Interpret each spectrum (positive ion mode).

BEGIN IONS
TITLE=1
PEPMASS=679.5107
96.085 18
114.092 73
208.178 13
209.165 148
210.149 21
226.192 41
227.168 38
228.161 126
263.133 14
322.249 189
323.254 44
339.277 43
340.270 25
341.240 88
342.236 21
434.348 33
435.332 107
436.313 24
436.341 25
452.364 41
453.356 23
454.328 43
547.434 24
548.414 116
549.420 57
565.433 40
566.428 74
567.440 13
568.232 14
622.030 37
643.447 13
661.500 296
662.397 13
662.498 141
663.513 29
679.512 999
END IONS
Tentative composition C36H67N6O6+. (p = 0.81). tR 206 s.
Fragment ions: 114.092 C6H12NO+; 208.178 C7H22N5O2+; 209.165 C12H21N2O+; 210.149 C12H20NO2+; 226.192 C12H24N3O+; 228.161 C12H22NO3+; 339.277 C18H35N4O2+; 340.270 C17H34N5O2+; 341.240 C13H33N4O6+; 342.236 C12H32N5O6+; 436.313 C19H42N5O6+; 452.364 C24H46N5O3+; 454.328 C24H44N3O5+; 548.414 C30H54N5O4+; 565.433 C31H57N4O5+; 566.428 C30H56N5O5+; 661.500 C36H65N6O5+ (H2O lost); 679.512 C36H67N6O6+ precursor

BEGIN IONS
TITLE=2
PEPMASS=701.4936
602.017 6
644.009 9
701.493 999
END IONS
Tentative composition C36H66N6NaO6+. Another ion of the same compound would help confirm this. tR 206 s.

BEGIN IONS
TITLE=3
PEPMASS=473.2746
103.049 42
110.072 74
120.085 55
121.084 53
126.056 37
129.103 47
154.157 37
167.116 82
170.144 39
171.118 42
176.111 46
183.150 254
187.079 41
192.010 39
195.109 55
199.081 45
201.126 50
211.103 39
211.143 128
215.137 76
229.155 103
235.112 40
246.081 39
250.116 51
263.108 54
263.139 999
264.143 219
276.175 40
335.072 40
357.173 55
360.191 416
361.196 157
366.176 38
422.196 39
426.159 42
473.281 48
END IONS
Tentative composition C25H37N4O5+. (p = 0.59). tR 201 s.
Fragment ions: 103.049 C3H7N2O2+; 110.072 C5H8N3+; 129.103 C6H13N2O+; 167.116 C4H15N4O3+; 171.118 C13H15+; 183.150 C10H19N2O+; 195.109 C5H15N4O4+; 211.143 C11H19N2O2+; 229.155 C11H21N2O3+; 263.139 C14H19N2O3+; 276.175 C20H22N+; 360.191 C19H26N3O4+; 473.281 C25H37N4O5+ precursor

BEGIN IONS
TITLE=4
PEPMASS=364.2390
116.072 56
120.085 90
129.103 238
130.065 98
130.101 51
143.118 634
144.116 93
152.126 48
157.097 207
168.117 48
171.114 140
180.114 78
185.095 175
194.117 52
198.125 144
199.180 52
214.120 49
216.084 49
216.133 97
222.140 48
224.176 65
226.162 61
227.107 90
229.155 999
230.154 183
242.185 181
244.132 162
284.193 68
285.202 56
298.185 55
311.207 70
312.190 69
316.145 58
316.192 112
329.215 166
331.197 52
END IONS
Tentative composition C23H30N3O+. tR 187 s.

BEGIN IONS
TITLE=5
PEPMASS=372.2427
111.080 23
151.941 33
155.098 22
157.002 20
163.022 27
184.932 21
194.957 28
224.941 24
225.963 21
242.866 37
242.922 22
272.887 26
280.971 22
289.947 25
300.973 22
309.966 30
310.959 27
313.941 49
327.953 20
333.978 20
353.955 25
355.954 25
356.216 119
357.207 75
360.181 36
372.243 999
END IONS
Tentative composition C25H30N3+. tR 331 s.

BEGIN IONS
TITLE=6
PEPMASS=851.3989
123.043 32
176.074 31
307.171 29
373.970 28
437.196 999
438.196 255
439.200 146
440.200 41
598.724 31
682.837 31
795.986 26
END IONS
Tentative composition C48H60NaO12+. (p = 0.79). tR 324 s.

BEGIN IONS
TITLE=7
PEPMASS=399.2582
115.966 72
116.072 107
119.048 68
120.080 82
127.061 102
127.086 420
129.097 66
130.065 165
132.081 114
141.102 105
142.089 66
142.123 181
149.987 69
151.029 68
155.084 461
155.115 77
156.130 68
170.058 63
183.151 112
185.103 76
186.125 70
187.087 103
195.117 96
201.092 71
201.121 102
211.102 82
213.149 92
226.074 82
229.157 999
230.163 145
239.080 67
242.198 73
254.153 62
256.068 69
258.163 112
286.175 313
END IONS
Tentative composition C19H35N4O5+. (p = 0.59). tR 181 s.
Chance of each structure for C19H34N4O5 [M+H]+: CCC(C)C(N)C(=O)N1CCCC1C(=O)NCC(=O)NC(C(=O)O)C(C)CC, p=0.10; CCC(C)C(NC(=O)C1CCCN1C(=O)C(NC(=O)C(C)N)C(C)C)C(=O)O, p=0.09; CCC(C)C(N)C(=O)NCC(=O)N1CCCC1C(=O)NC(C(=O)O)C(C)CC (in silico), p=0.05; not listed, p=0.76
Fragment ions: 116.072 C5H10NO2+; 120.080 C8H10N+; 127.061 C4H7N4O+; 127.086 C6H11N2O+; 130.065 C9H8N+; 132.081 C9H10N+; 141.102 C7H13N2O+; 142.123 C8H16NO+; 185.103 C7H13N4O2+; 186.125 C8H16N3O2+; 187.087 C11H11N2O+; 195.117 C15H15+; 201.092 C13H13O2+; 213.149 C12H21O3+; 229.157 C11H21N2O3+; 254.153 C17H20NO+; 286.175 C13H24N3O4+

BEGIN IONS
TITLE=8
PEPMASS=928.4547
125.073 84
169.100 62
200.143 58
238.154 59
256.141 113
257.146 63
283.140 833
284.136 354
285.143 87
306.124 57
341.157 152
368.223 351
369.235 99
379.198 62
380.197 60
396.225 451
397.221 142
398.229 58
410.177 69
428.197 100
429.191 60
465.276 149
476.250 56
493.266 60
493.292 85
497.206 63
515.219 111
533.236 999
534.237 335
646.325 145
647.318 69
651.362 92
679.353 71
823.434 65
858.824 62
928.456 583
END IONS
Tentative composition C42H62N11O13+. (p = 0.59). tR 193 s.
Fragment ions: 200.143 C14H18N+; 928.456 C42H62N11O13+ precursor

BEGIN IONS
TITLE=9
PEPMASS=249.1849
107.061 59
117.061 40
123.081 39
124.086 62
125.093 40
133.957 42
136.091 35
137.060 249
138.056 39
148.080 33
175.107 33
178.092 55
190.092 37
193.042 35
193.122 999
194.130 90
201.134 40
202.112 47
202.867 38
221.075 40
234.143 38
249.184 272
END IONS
Tentatively 3',5'-Bis(tert-butyl)-4'-hydroxyacetophenone, CC(=O)c1cc(C(C)(C)C)c(O)c(C(C)(C)C)c1 (C16H24O2, [M+H]+). This scan alone may not settle the call. (p = 0.62). tR 364 s.
Chance of each structure for C16H24O2 [M+H]+: 3',5'-Bis(tert-butyl)-4'-hydroxyacetophenone, CC(=O)c1cc(C(C)(C)C)c(O)c(C(C)(C)C)c1, p=0.62; not listed, p=0.38
Fragment ions: 137.060 C8H9O2+; 193.122 C12H17O2+ (C4H8 lost); 249.184 C16H25O2+ precursor

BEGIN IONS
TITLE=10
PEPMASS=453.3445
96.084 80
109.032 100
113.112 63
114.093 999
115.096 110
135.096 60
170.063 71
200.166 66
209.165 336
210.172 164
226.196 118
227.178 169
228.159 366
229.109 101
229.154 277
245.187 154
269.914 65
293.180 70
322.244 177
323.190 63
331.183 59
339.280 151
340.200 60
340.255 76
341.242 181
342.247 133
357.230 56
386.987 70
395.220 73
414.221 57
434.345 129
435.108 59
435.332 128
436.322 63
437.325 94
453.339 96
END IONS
Ion formula C24H45N4O4+; adduct and structure open. This scan alone may not settle the call. (p = 0.93). tR 219 s.
Fragment ions: 114.093 C6H12NO+; 200.166 C11H22NO2+; 209.165 C12H21N2O+; 227.178 C12H23N2O2+; 228.159 C12H22NO3+; 229.109 C12H13N4O+; 229.154 C11H21N2O3+; 245.187 C12H25N2O3+; 339.280 C23H35N2+; 341.242 C18H33N2O4+; 342.247 C22H32NO2+; 435.332 C24H43N4O3+ (H2O lost); 453.339 C24H45N4O4+ precursor

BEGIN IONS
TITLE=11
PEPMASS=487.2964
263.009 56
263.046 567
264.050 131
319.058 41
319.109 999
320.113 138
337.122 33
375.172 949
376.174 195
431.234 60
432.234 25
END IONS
Tentatively CC(C)(C)c1cc2c(c(C(C)(C)C)c1)OP(=O)(O)Oc1c(cc(C(C)(C)C)cc1C(C)(C)C)C2 (C29H43O4P, [M+H]+). (p = 0.52). tR 413 s.
Chance of each structure for C29H43O4P [M+H]+: CC(C)(C)c1cc2c(c(C(C)(C)C)c1)OP(=O)(O)Oc1c(cc(C(C)(C)C)cc1C(C)(C)C)C2, p=0.52; CC(C)(C)c1ccc2c(C(C)(C)C)c1Cc1c(C(C)(C)C)ccc(c1C(C)(C)C)OP(=O)(O)O2, p=0.04; COP1(=O)Oc2c(cc(C(C)(C)C)cc2C(C)(C)C)-c2cc(C(C)(C)C)cc(C(C)(C)C)c2O1, p=0.04; CC(C)(C)c1cc2c(c(C(C)(C)C)c1)Cc1c(cc(C(C)(C)C)cc1C(C)(C)C)OP(=O)(O)O2, p=0.04; not listed, p=0.36
Fragment ions: 263.046 C13H12O4P+; 319.109 C17H20O4P+; 375.172 C21H28O4P+; 431.234 C25H36O4P+ (C4H8 lost)

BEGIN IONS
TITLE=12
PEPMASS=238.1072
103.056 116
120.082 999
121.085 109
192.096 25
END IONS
Ion C12H16NO4+, likely [M+H]+ of C12H15NO4; structure open. This scan alone may not settle the call. (p = 0.89). tR 181 s.
Fragment ions: 103.056 C8H7+; 120.082 C8H10N+

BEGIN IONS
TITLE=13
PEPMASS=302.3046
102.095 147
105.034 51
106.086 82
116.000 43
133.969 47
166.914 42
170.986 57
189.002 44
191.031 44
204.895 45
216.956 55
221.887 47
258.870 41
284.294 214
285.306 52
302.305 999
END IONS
Ion C18H40NO2+, likely [M+H]+ of C18H39NO2; structure open. tR 330 s.

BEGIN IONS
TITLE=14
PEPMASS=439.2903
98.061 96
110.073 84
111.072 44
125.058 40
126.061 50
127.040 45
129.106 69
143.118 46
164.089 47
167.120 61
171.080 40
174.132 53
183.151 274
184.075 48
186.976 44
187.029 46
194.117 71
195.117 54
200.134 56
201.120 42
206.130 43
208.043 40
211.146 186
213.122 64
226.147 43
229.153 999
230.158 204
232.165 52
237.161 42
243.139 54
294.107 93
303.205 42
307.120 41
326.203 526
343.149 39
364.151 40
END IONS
Tentative composition C22H39N4O5+. tR 190 s.

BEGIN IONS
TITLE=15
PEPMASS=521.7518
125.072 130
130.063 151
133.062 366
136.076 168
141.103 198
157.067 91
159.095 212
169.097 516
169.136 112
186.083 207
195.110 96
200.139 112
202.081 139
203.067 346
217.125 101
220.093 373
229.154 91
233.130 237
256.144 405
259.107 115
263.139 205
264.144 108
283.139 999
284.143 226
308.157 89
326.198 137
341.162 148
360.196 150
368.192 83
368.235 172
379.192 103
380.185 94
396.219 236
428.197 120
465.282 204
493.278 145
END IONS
Fragments with one fitting formula: 169.136 C9H17N2O+, 125.072 C6H9N2O+. Formula: undetermined. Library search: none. tR 190 s.

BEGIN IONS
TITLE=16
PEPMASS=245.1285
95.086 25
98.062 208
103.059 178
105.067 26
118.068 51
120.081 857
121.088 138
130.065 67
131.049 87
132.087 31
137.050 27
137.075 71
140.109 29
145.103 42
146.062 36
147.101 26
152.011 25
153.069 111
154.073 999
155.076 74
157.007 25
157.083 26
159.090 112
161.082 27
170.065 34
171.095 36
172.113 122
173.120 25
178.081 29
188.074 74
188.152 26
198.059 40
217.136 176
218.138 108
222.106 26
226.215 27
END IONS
[M+H]+ of C14H16N2O2; a weak lead is cyclo(L-Phe-D-Pro), O=C1NC(Cc2ccccc2)C(=O)N2CCCC12 or something close to it. (p = 0.58). tR 184 s.
Chance of each structure for C14H16N2O2 [M+H]+: cyclo(L-Phe-D-Pro), O=C1NC(Cc2ccccc2)C(=O)N2CCCC12, p=0.58; not listed, p=0.42
Fragment ions: 120.081 C8H10N+; 130.065 C9H8N+; 131.049 C9H7O+; 145.103 C11H13+; 172.113 C12H14N+ (C2H3NO2 lost); 217.136 C13H17N2O+ (CO lost)

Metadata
Species: Bacillus subtilis
MS platform: maXis
Genotype: morphotype ML
Strain: EA-CB0015
Study: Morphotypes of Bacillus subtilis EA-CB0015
